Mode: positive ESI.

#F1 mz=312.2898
Strong (>25%) | 118.086 [C5H12NO2+],226.251,270.280 [C17H36NO+],312.289 [precursor]
Weak (<25%) | 57.070,60.087,100.113,137.059,195.031,221.117,239.132,259.158,295.188,295.221
Result: Tentative composition C19H38NO2+. A better scan would help confirm this. tR 3.7 min.

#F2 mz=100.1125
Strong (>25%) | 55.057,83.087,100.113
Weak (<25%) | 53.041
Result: Ion formula C6H14N+; adduct and structure open. tR 3.7 min.

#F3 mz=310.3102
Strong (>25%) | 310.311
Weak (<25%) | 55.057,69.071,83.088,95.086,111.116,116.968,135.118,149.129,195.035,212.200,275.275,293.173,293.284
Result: Tentatively the lipid FA 20:1 amide (C20H39NO, [M+H]+). tR 3.7 min.

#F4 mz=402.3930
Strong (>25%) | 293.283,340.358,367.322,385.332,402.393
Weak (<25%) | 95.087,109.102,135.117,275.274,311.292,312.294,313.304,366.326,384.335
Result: Ion formula C24H52NO3+; adduct and structure open. A better scan would help confirm this. tR 3.7 min.

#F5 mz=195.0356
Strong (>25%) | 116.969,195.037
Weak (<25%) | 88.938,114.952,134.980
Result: Reads as inorganic or metal-containing ion. tR 3.8 min.

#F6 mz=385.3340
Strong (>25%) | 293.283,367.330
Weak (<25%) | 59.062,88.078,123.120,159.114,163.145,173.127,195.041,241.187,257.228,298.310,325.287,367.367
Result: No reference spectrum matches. No confident formula. tR 3.8 min.

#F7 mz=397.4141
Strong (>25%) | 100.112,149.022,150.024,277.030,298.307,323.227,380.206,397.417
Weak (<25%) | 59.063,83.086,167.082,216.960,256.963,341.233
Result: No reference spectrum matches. No confident formula. Fragments with one fitting formula: 100.112 C6H14N+, 83.086 C6H11+. tR 3.8 min.

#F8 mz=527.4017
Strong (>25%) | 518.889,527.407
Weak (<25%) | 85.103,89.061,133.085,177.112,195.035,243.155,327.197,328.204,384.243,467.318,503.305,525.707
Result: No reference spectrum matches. No confident formula. Fragments with one fitting formula: 89.061 C4H9O2+. tR 3.8 min.

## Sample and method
Sample origin: Homo sapiens
Run details: method: positive mode QTOF; material: cultured liver cells; strain: Huh-7
Dataset: Metabolomics Workbench ST000665 - GNPS - Nonalcoholic fatty liver disease (NAFLD) Studies
MassIVE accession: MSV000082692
